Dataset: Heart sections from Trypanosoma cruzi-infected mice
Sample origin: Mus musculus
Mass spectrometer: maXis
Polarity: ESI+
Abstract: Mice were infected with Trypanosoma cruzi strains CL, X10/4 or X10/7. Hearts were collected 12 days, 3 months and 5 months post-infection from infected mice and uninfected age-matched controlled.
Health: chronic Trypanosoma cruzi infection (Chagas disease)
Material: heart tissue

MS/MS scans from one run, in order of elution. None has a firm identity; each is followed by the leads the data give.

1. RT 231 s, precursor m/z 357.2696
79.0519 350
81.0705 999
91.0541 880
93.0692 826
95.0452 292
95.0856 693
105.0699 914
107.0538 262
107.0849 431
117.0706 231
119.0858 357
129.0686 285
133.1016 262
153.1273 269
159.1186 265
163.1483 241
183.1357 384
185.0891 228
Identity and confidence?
By mass alone: 163.1483 C12H19+, 133.1016 C10H13+, 119.0858 C9H11+, 117.0706 C9H9+, 105.0699 C8H9+, 95.0856 C7H11+, 81.0705 C6H9+. No confident formula. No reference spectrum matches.

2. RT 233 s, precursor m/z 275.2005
77.0377 208 "C6H5+"
79.0543 800 "C6H7+"
81.0350 345 "C5H5O+"
81.0704 612 "C6H9+"
91.0550 999 "C7H7+"
93.0690 700 "C7H9+"
95.0490 355 "C6H7O+"
95.0847 296 "C7H11+"
105.0433 535
105.0693 269 "C8H9+"
107.0854 352 "C8H11+"
109.0623 238
121.0648 138 "C8H9O+"
151.1134 329
171.1192 215
179.1469 163
231.2089 147 "C17H27+"
275.2007 173 "C18H27O2+ precursor"
Annotation?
Tentatively Nandrolone, CC12CCC3C4CCC(=O)C=C4CCC3C1CCC2O (C18H26O2, [M+H]+).
Candidates for C18H26O2 [M+H]+, with the chance of each: 57% Nandrolone, CC12CCC3C4CCC(=O)C=C4CCC3C1CCC2O; 12% 17beta-hydroxy-3-oxo-19-nor-5alpha-androst-1-ene, CC12CCC3C4=CCC(=O)CC4CCC3C1CCC2O; 31% other

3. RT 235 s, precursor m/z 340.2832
79.0538 533 "C6H7+"
81.0337 436 "C5H5O+"
81.0697 999 "C6H9+"
83.0484 462 "C5H7O+"
83.0880 221
91.0542 659 "C7H7+"
93.0699 767 "C7H9+"
95.0847 554 "C7H11+"
97.0994 228
119.0864 310 "C9H11+"
123.0780 278
133.1008 242 "C10H13+"
135.0808 219 "C9H11O+"
149.0946 249 "C10H13O+"
293.2128 913
294.2114 280
298.2744 331 "C18H36NO2+"
340.2816 282 "C20H38NO3+ precursor"
Annotation?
Tentative composition C20H38NO3+.

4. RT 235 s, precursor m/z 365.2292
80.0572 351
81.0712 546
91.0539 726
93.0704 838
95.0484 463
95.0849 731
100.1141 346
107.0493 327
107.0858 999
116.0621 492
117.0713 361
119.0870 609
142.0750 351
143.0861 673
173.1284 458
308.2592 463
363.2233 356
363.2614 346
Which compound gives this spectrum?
By mass alone: 143.0861 C11H11+, 107.0858 C8H11+, 93.0704 C7H9+, 81.0712 C6H9+. Ranked ion formulas (unconfirmed): C16H33N2O7+ 0.15. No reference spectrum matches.

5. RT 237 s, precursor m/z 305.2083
79.0533 757 "C6H7+"
80.0561 287
81.0335 382 "C5H5O+"
81.0696 256 "C6H9+"
82.0676 200
91.0529 803 "C7H7+"
93.0685 635 "C7H9+"
95.0467 217
95.0854 477 "C7H11+"
105.0448 677
105.0687 999 "C8H9+"
117.0727 424
123.0499 231
131.0797 210
168.0994 193
173.1300 158
275.1948 186
305.2052 280
Annotation?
Tentative composition C19H29O3+. A better scan would help confirm this.
Candidates for C19H28O3 [M+H]+, with the chance of each: 6% 2-hydroxytestosterone, CC12CC(O)C(=O)C=C1CCC1C2CCC2(C)C(O)CCC12; 4% 19-Hydroxytestosterone, CC12CCC3C(CCC4=CC(=O)CCC43CO)C1CCC2O; 90% other

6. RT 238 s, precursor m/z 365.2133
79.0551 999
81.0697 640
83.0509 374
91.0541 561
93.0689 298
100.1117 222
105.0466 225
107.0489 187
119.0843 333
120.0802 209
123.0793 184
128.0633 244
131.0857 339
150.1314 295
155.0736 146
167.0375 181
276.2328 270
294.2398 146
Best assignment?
By mass alone: 131.0857 C10H11+, 100.1117 C6H14N+, 79.0551 C6H7+. No confident formula. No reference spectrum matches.

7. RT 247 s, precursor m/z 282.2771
79.0550 757 "C6H7+"
81.0691 874 "C6H9+"
82.0723 198
83.0851 687 "C6H11+"
91.0541 573 "C7H7+"
93.0688 514 "C7H9+"
95.0863 999 "C7H11+"
97.0606 220
105.0709 709 "C8H9+"
107.0851 242 "C8H11+"
109.0996 367 "C8H13+"
112.9936 173
119.0883 250
123.1196 253
133.0999 375 "C10H13+"
161.1320 290
175.1510 250
192.1829 176
Best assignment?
Tentative composition C18H36NO+. A better scan would help confirm this.

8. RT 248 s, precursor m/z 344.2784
79.0552 999 "C6H7+"
81.0346 188 "C5H5O+"
81.0705 569 "C6H9+"
83.0850 169 "C6H11+"
91.0550 825 "C7H7+"
93.0695 444 "C7H9+"
95.0479 333 "C6H7O+"
95.0846 263 "C7H11+"
97.0628 220
105.0445 195
105.0711 166 "C8H9+"
107.0476 154 "C7H7O+"
107.0851 273 "C8H11+"
119.0836 270
121.0979 176
131.0885 239
135.1179 261 "C10H15+"
293.2122 680
What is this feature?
Tentative composition C19H38NO4+.

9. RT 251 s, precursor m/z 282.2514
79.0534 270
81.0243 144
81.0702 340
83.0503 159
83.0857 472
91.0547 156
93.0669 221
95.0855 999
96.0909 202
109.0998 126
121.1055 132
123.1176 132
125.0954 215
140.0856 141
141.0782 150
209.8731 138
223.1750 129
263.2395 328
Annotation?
Composition C18H33O2+; not identified further. The selected precursor is its M+1 isotope peak.

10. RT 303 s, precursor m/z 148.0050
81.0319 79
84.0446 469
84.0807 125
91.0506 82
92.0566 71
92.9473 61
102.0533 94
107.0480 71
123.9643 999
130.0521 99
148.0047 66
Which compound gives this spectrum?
Likely inorganic or metal-containing ion.

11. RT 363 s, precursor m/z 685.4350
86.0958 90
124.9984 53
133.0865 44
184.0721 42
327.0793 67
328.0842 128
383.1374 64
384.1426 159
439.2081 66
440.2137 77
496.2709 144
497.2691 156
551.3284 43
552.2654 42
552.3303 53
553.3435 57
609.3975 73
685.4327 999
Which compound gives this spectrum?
By mass alone: 86.0958 C5H12N+. No confident formula. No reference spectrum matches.
